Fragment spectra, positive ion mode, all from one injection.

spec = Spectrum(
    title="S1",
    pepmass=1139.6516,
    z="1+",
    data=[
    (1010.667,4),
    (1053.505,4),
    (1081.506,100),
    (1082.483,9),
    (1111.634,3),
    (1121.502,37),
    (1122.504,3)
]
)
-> Tentative composition C60H92KN8O11+. Another ion of the same compound would help confirm this. Much of the strong signal is not assigned to this ion. Observed at 51.9 min. Energy setting: 35.

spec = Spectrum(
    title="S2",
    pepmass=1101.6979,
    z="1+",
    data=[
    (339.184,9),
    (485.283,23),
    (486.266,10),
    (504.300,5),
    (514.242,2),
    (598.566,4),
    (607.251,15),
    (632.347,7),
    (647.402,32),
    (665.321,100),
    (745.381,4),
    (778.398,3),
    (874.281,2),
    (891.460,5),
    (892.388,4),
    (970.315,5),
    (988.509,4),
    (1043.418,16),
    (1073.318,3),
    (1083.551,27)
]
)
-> [M+H]+ of C60H92N8O11; a weak lead is Aureobasidin A, CCC(C)C1NC(=O)C2CCCN2C(=O)C(Cc2ccccc2)N(C)C(=O)C(Cc2ccccc2)NC(=O)C(C(C)C)N(C)C(=O)C(C(C)CC)OC(=O)C(C(C)(C)O)N(C)C(=O)C(CC(C)C)NC(=O)C(C(C)C)N(C)C1=O or something close to it. (p = 0.52). Observed at 52.1 min. Energy setting: 35.
Ranked candidates for C60H92N8O11 [M+H]+: 0.32 Aureobasidin A, CCC(C)C1NC(=O)C2CCCN2C(=O)C(Cc2ccccc2)N(C)C(=O)C(Cc2ccccc2)NC(=O)C(C(C)C)N(C)C(=O)C(C(C)CC)OC(=O)C(C(C)(C)O)N(C)C(=O)C(CC(C)C)NC(=O)C(C(C)C)N(C)C1=O | 0.68 other
Assigned peaks: 891.460 = C45H63N8O11+

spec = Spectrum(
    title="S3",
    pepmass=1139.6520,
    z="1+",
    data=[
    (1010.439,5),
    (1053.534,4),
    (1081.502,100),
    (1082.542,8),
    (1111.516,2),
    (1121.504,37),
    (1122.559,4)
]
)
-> Tentative composition C60H92KN8O11+. Another ion of the same compound would help confirm this. Much of the strong signal is not assigned to this ion. Observed at 52.3 min. Energy setting: 35.

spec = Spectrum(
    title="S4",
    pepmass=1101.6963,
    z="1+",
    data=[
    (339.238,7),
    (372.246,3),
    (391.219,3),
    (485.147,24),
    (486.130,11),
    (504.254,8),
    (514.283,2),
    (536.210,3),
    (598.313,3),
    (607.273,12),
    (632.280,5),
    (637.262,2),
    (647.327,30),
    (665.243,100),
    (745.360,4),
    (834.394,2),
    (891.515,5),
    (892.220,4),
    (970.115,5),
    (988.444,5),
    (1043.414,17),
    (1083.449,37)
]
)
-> [M+H]+ of C60H92N8O11; a weak lead is Aureobasidin A, CCC(C)C1NC(=O)C2CCCN2C(=O)C(Cc2ccccc2)N(C)C(=O)C(Cc2ccccc2)NC(=O)C(C(C)C)N(C)C(=O)C(C(C)CC)OC(=O)C(C(C)(C)O)N(C)C(=O)C(CC(C)C)NC(=O)C(C(C)C)N(C)C1=O or something close to it. Class: Peptidomimetics. A better scan would help confirm this. (p = 0.52). Observed at 52.3 min. Energy setting: 35.
Ranked candidates for C60H92N8O11 [M+H]+: 0.52 Aureobasidin A, CCC(C)C1NC(=O)C2CCCN2C(=O)C(Cc2ccccc2)N(C)C(=O)C(Cc2ccccc2)NC(=O)C(C(C)C)N(C)C(=O)C(C(C)CC)OC(=O)C(C(C)(C)O)N(C)C(=O)C(CC(C)C)NC(=O)C(C(C)C)N(C)C1=O | 0.09 CCC(C)C1OC(=O)C(C(C)(C)O)N(C)C(=O)C(CC(C)C)NC(=O)C(C(C)C)N(C)C(=O)C(CC(C)C)NC(=O)C2CCCN2C(=O)C(Cc2ccccc2)N(C)C(=O)C(Cc2ccccc2)NC(=O)C(C(C)C)N(C)C1=O | 0.04 CCC(C)C1NC(=O)C2CCCN2C(=O)C(Cc2ccccc2)N(C)C(=O)C(Cc2ccccc2)NC(=O)C(C(C)C)N(C)C(=O)C(C(C)CC)OC(=O)C(C(O)CC)N(C)C(=O)C(CC(C)C)NC(=O)C(C(C)C)N(C)C1=O | 0.04 CCC(C)C1N=C(O)C2CCCN2C(=O)C(C(O)c2ccccc2)N(C)C(=O)C(Cc2ccccc2)N=C(O)C(C(C)C)N(C)C(=O)C(C(C)CC)OC(=O)C(C(C)C)N(C)C(=O)C(CC(C)C)N=C(O)C(C(C)C)N(C)C1=O | 0.31 other
Assigned peaks: 665.243 = C33H37N4O11+

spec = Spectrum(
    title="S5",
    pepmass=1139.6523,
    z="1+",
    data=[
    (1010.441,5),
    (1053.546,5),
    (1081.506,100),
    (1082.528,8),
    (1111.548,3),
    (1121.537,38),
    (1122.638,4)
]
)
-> Tentative composition C60H92KN8O11+. Another ion of the same compound would help confirm this. Much of the strong signal is not assigned to this ion. Observed at 52.3 min. Energy setting: 35.

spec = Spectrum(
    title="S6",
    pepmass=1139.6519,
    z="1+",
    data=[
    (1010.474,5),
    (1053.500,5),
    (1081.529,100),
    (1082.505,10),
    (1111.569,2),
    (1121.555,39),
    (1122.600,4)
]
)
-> Tentative composition C60H92KN8O11+. Another ion of the same compound would help confirm this. Much of the strong signal is not assigned to this ion. Observed at 52.3 min. Energy setting: 35.

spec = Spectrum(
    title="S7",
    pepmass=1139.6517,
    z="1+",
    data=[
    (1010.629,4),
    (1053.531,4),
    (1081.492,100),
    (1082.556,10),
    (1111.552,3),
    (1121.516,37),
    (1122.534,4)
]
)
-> Tentative composition C60H92KN8O11+. Another ion of the same compound would help confirm this. Much of the strong signal is not assigned to this ion. Observed at 52.4 min. Energy setting: 35.

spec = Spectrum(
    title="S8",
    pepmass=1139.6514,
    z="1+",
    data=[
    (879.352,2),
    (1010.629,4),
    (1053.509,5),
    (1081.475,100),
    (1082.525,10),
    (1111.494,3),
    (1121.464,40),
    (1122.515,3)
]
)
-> Tentative composition C60H92KN8O11+. Another ion of the same compound would help confirm this. Much of the strong signal is not assigned to this ion. Observed at 52.4 min. Energy setting: 35.

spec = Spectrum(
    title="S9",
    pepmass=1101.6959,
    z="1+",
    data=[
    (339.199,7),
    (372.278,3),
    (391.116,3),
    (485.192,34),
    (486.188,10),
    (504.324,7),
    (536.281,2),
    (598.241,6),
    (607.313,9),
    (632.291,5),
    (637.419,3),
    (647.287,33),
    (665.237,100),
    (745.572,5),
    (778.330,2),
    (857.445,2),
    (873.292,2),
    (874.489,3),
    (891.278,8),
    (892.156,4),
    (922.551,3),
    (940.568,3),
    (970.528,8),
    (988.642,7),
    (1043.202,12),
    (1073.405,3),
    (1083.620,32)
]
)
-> [M+H]+ of C60H92N8O11; a weak lead is Aureobasidin A, CCC(C)C1NC(=O)C2CCCN2C(=O)C(Cc2ccccc2)N(C)C(=O)C(Cc2ccccc2)NC(=O)C(C(C)C)N(C)C(=O)C(C(C)CC)OC(=O)C(C(C)(C)O)N(C)C(=O)C(CC(C)C)NC(=O)C(C(C)C)N(C)C1=O or something close to it. Class: Peptidomimetics. A better scan would help confirm this. (p = 0.52). Observed at 52.4 min. Energy setting: 35.
Ranked candidates for C60H92N8O11 [M+H]+: 0.52 Aureobasidin A, CCC(C)C1NC(=O)C2CCCN2C(=O)C(Cc2ccccc2)N(C)C(=O)C(Cc2ccccc2)NC(=O)C(C(C)C)N(C)C(=O)C(C(C)CC)OC(=O)C(C(C)(C)O)N(C)C(=O)C(CC(C)C)NC(=O)C(C(C)C)N(C)C1=O | 0.09 CCC(C)C1OC(=O)C(C(C)(C)O)N(C)C(=O)C(CC(C)C)NC(=O)C(C(C)C)N(C)C(=O)C(CC(C)C)NC(=O)C2CCCN2C(=O)C(Cc2ccccc2)N(C)C(=O)C(Cc2ccccc2)NC(=O)C(C(C)C)N(C)C1=O | 0.04 CCC(C)C1NC(=O)C2CCCN2C(=O)C(Cc2ccccc2)N(C)C(=O)C(Cc2ccccc2)NC(=O)C(C(C)C)N(C)C(=O)C(C(C)CC)OC(=O)C(C(O)CC)N(C)C(=O)C(CC(C)C)NC(=O)C(C(C)C)N(C)C1=O | 0.04 CCC(C)C1N=C(O)C2CCCN2C(=O)C(C(O)c2ccccc2)N(C)C(=O)C(Cc2ccccc2)N=C(O)C(C(C)C)N(C)C(=O)C(C(C)CC)OC(=O)C(C(C)C)N(C)C(=O)C(CC(C)C)N=C(O)C(C(C)C)N(C)C1=O | 0.31 other
Assigned peaks: 665.237 = C30H33N8O10+

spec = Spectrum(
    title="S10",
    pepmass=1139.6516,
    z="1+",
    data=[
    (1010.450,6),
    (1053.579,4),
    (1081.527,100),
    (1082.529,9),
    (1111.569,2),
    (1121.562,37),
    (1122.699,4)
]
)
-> Tentative composition C60H92KN8O11+. Another ion of the same compound would help confirm this. Much of the strong signal is not assigned to this ion. Observed at 52.4 min. Energy setting: 35.

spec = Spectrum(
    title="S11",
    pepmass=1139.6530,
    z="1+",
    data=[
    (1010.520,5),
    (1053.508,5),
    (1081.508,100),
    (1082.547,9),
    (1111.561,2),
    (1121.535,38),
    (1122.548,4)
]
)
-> Tentative composition C60H92KN8O11+. Another ion of the same compound would help confirm this. Much of the strong signal is not assigned to this ion. Observed at 52.5 min. Energy setting: 35.

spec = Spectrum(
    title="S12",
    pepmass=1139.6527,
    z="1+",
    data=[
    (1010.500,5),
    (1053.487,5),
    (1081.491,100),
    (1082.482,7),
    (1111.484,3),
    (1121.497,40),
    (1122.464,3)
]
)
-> Tentative composition C60H92KN8O11+. Another ion of the same compound would help confirm this. Much of the strong signal is not assigned to this ion. Observed at 52.5 min. Energy setting: 35.

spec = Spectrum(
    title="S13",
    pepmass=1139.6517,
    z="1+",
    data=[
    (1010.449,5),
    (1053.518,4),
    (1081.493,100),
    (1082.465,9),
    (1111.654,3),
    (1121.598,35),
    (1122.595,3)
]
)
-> Tentative composition C60H92KN8O11+. Another ion of the same compound would help confirm this. Much of the strong signal is not assigned to this ion. Observed at 52.5 min. Energy setting: 35.

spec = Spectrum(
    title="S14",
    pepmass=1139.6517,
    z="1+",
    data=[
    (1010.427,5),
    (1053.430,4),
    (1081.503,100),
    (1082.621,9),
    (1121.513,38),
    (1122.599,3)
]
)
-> Tentative composition C60H92KN8O11+. Another ion of the same compound would help confirm this. Much of the strong signal is not assigned to this ion. Observed at 52.5 min. Energy setting: 35.

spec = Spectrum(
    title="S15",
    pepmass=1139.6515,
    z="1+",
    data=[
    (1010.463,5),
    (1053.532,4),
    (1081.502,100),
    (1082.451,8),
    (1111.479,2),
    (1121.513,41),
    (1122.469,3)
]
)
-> Tentative composition C60H92KN8O11+. Another ion of the same compound would help confirm this. Much of the strong signal is not assigned to this ion. Observed at 52.6 min. Energy setting: 35.

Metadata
Organism listed for the study: Spinacia oleracea
Instrument: LTQ-FT (Thermo Fisher Scientific)
Sample metadata: organism: Spinacia oleracea; treatment: UV cut film; cultivar: Wasesaradaakari; tissue: leaf
